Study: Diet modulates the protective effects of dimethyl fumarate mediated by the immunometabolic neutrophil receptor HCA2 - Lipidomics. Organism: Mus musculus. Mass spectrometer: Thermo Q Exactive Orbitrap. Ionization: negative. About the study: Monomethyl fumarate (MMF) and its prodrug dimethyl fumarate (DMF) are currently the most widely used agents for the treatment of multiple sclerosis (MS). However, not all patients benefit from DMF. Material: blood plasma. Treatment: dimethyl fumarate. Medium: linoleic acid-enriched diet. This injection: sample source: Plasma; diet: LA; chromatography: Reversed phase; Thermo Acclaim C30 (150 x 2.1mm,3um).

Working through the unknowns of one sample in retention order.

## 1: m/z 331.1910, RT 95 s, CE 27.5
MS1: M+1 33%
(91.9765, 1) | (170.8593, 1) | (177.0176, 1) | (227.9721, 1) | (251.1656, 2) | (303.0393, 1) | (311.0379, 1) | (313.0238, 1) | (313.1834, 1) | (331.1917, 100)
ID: Best ion formula, uncertain: C20H27O4-.

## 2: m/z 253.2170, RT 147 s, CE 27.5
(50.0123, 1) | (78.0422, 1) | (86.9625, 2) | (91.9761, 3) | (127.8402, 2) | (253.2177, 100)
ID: Best ion formula, uncertain: C16H29O2-.

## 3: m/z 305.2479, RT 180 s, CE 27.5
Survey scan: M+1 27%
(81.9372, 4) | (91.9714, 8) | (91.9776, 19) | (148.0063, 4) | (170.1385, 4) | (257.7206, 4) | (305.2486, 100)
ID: Ion formula C20H33O2-; adduct and structure open. Possibly formed in the source.

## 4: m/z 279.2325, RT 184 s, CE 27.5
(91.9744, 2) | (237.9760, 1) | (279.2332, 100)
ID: Ion formula C18H31O2-; adduct and structure open. Possibly formed in the source.

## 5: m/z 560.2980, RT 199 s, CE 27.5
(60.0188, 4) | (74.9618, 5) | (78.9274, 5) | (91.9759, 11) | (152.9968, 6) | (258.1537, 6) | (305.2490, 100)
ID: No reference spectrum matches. Ranked ion formulas (unconfirmed): C27H47NO9P- 0.51. The first would be C27H48NO9P as [M-H]-. Under C27H47NO9P-: peaks explained: 305.2490 C20H33O2-, 152.9968 C3H6O5P-.

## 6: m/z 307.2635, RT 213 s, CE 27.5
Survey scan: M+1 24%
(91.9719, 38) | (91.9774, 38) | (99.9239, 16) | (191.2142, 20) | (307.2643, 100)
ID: Best ion formula, uncertain: C20H35O2-. Some main peaks are unassigned, so the spectrum may be mixed.

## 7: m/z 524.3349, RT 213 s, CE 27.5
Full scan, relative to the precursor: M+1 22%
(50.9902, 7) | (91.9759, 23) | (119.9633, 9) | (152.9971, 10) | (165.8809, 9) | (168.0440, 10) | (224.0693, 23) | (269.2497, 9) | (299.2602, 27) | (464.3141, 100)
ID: Best ion formula, uncertain: C25H51NO8P-. Confidence 0.51.
Assigned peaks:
152.9971 C3H6O5P-
168.0440 C4H11NO4P-
224.0693 C7H15NO5P-
269.2497 C17H33O2-
299.2602 C18H35O3-
464.3141 C23H47NO6P- loss of C2H4O2

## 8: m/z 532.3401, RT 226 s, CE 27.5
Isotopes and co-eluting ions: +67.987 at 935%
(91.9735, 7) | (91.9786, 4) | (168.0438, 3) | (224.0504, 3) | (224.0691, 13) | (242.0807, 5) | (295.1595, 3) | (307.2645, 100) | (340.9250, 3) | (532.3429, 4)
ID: C27H51NO7P-; most likely C27H52NO7P as [M-H]-. No structure assigned. Confidence 0.83.
Assigned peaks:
224.0691 C7H15NO5P-
307.2645 C20H35O2-
532.3429 C27H51NO7P- (precursor)
Chance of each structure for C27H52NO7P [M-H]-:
20% CCCCCC=CCC=CCCCCCCCCCC(=O)OCC(O)COP(=O)(O)OCCN(C)C (in silico)
80% not listed

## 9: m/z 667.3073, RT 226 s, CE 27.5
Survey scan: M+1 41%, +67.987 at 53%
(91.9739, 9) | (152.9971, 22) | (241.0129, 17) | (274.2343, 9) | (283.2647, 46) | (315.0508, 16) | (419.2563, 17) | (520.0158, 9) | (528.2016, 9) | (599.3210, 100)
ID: Best ion formula, uncertain: C28H53NaO14P-. Another ion of the same compound would help confirm this. Confidence 0.52.
Assigned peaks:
283.2647 C18H35O2-

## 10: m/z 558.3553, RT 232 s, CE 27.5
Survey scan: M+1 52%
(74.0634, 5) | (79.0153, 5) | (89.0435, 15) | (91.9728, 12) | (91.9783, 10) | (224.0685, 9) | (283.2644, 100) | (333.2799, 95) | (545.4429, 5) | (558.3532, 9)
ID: Best ion formula, uncertain: C29H53NO7P-. Another ion of the same compound would help confirm this. Confidence 0.89.
Assigned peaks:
224.0685 C7H15NO5P-
283.2644 C18H35O2-
333.2799 C22H37O2-
558.3532 C29H53NO7P- (precursor)

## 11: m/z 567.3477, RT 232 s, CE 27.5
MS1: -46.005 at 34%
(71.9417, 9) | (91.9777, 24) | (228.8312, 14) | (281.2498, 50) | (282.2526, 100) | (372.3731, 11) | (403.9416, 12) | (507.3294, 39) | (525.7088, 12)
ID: Ion formula C27H53NO9P-; adduct and structure open. The selected precursor is its M+1 isotope peak.

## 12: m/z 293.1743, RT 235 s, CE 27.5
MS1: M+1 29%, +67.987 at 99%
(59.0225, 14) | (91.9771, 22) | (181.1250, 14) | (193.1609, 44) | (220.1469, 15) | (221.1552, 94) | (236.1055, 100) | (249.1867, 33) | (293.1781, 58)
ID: [M-H]- of C17H26O4; probably CC(C)(C)C1=CC(O)(CCC(=O)O)C=C(C(C)(C)C)C1=O or a near isomer. Likely class: Prenol lipids. Confidence 0.79.
Assigned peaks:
181.1250 C11H17O2-
193.1609 C13H21O-
221.1552 C14H21O2- loss of C3H4O2
249.1867 C16H25O2- loss of CO2
293.1781 C17H25O4- (precursor)
Chance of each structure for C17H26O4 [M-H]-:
43% CC(C)(C)C1=CC(O)(CCC(=O)O)C=C(C(C)(C)C)C1=O
57% not listed

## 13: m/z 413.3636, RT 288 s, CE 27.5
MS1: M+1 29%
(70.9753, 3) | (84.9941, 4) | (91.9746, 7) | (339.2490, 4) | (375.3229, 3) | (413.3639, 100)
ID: Best ion formula, uncertain: C25H49O4-.

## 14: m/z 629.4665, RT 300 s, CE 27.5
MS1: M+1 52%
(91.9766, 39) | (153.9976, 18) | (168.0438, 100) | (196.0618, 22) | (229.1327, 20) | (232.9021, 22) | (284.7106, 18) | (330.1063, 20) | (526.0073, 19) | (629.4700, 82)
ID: Best ion formula, uncertain: C34H66N2O6P-. Another ion of the same compound would help confirm this.

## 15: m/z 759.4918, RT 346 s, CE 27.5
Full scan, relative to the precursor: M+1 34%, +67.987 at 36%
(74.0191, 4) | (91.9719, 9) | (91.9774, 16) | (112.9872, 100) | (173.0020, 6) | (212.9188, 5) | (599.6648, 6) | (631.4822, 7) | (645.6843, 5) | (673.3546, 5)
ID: Best ion formula, uncertain: C37H73N2NaO10P-. Another ion of the same compound would help confirm this. Confidence 0.59.

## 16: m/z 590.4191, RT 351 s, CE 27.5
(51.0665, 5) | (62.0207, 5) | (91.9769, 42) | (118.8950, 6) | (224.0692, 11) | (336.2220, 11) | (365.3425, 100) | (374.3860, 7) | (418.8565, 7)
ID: Best ion formula, uncertain: C31H61NO7P-. Another ion of the same compound would help confirm this. Confidence 0.85.
Assigned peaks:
224.0692 C7H15NO5P-
365.3425 C24H45O2-

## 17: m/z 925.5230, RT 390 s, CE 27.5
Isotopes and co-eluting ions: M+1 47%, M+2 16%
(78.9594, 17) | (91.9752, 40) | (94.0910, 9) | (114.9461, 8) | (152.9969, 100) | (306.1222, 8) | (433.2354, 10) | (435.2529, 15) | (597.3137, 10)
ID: C45H83O15P2-; most likely C45H84O15P2 as [M-H]-. No structure assigned. Likely class: Glycerophospholipids. Confidence 0.88.
Assigned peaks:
78.9594 O3P-
152.9969 C3H6O5P-
Chance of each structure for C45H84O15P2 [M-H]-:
30% CCCCCC=CCC=CCCCCCCCC(=O)OCC(O)COP(=O)(O)OCC(O)COP(=O)(O)OCC(O)COC(=O)CCCCCCCCCC=CCCCCCC
5% CCCCCC=CCC=CCCCCCCCCCC(=O)OCC(O)COP(=O)(O)OCC(O)COP(=O)(O)OCC(O)COC(=O)CCCCCCCC=CCCCCCC
65% not listed

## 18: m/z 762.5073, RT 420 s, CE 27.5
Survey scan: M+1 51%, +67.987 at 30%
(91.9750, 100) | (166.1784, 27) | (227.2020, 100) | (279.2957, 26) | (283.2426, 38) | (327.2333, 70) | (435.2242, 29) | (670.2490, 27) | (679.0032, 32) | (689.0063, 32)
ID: Best ion formula, uncertain: C43H73NO8P-. Confidence 0.50.
Assigned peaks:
227.2020 C14H27O2-
283.2426 C21H31-
Chance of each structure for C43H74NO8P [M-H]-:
13% CCC=CCC=CCC=CCC=CCC=CCC=CCCC(=O)OCC(COP(=O)(O)OCCN(C)C)OC(=O)CCCCCCCCCCCCC
5% CCC=CCC=CCC=CCC=CCC=CCC=CCCC(=O)OC(COC(=O)CCCCCCCCCCCCC)COP(=O)(O)OCCN(C)C
82% not listed

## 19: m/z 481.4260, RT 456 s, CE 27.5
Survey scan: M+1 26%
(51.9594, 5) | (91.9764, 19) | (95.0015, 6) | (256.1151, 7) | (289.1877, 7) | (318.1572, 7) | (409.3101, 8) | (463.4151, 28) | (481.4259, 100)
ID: Best ion formula, uncertain: C30H57O4-.

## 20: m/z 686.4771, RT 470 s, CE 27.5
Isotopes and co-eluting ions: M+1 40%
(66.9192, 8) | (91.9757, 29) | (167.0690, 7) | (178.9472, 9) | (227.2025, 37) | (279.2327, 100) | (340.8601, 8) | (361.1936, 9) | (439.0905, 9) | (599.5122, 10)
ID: A weak lead: PE 32:2, C37H70NO8P, [M-H]-. Confidence 0.69.
Assigned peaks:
227.2025 C14H27O2-
279.2327 C18H31O2-
361.1936 C21H30O3P-

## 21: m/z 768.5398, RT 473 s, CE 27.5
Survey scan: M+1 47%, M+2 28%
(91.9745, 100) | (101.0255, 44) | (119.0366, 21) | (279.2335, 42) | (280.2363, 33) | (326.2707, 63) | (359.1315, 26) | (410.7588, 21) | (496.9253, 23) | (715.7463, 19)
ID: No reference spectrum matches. No confident formula.

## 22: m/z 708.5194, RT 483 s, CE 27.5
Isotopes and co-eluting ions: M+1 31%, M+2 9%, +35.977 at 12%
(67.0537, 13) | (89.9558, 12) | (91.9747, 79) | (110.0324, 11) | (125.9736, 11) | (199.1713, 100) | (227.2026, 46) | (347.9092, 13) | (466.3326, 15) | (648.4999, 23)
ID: A weak lead: PC O-28:0, C36H74NO7P, [M+HCOO]-. Confidence 0.56.
Assigned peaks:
199.1713 C12H23O2-
227.2026 C14H27O2-
466.3326 C23H49NO6P-
648.4999 C35H71NO7P- loss of C2H4O2

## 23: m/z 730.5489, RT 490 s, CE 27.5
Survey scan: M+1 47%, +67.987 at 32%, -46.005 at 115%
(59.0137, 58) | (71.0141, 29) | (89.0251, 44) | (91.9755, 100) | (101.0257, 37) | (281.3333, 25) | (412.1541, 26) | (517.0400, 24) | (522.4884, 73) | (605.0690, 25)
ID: Best ion formula, uncertain: C40H76NO10-. Confidence 0.55.
Assigned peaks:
59.0137 C2H3O2-
71.0141 C3H3O2-
89.0251 C3H5O3-
101.0257 C4H5O3-
522.4884 C33H64NO3-

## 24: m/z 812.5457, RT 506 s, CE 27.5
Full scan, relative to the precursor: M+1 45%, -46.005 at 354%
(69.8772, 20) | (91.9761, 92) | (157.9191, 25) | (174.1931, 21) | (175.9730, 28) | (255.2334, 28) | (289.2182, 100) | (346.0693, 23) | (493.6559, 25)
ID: Best ion formula, uncertain: C44H79NO10P-. Another ion of the same compound would help confirm this. Confidence 0.77.
Assigned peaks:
255.2334 C16H31O2-
289.2182 C19H29O2-

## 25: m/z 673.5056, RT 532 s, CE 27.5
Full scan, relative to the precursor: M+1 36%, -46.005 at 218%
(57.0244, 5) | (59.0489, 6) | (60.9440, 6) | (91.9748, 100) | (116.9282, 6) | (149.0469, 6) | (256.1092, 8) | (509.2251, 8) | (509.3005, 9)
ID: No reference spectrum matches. Ranked ion formulas (unconfirmed): C41H69O7- 0.30. Fragments with one fitting formula: 59.0489 C3H7O-.

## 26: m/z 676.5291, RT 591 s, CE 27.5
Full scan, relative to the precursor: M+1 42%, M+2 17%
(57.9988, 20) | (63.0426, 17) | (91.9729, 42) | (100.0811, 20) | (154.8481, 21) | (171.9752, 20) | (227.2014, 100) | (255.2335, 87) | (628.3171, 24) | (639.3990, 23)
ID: A weak lead: PE O-32:0, C37H76NO7P, [M-H]-. Confidence 0.55.
Assigned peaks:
227.2014 C14H27O2-
255.2335 C16H31O2-

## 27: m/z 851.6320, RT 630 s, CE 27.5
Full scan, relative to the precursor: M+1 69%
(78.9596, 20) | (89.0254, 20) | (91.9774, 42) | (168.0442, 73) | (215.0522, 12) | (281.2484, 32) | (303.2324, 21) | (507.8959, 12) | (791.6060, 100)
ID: A weak lead: SM 42:5;O2, C47H87N2O6P, [M+HCOO]-. Confidence 0.61.
Assigned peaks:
78.9596 O3P-
89.0254 C3H5O3-
168.0442 C4H11NO4P-
281.2484 C18H33O2-
791.6060 C46H84N2O6P- loss of C2H4O2

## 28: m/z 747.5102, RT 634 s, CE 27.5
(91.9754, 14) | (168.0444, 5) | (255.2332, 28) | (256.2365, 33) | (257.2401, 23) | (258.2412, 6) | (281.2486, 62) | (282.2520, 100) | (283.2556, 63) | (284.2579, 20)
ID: Ion formula C40H76O10P-; adduct and structure open. Likely class: Glycerophospholipids. Confidence 0.99. The spectrum may be mixed.
Assigned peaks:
255.2332 C16H31O2-
281.2486 C18H33O2-

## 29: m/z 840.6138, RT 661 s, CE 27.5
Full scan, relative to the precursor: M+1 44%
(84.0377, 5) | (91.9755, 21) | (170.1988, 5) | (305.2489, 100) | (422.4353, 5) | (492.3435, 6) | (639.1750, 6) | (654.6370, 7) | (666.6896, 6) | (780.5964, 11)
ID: Best ion formula, uncertain: C47H87NO9P-. Likely class: Glycerophospholipids. Confidence 0.85.
Assigned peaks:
305.2489 C20H33O2-
422.4353 C28H56NO-
492.3435 C25H51NO6P-
780.5964 C45H83NO7P- loss of C2H4O2

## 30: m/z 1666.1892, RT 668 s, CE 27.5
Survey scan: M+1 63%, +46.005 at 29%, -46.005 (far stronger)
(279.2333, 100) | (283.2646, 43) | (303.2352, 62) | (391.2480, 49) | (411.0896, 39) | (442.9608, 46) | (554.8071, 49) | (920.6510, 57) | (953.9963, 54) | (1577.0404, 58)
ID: Best ion formula, uncertain: C96H167N2O16P2-. Another ion of the same compound would help confirm this. Some main peaks are unassigned, so the spectrum may be mixed.
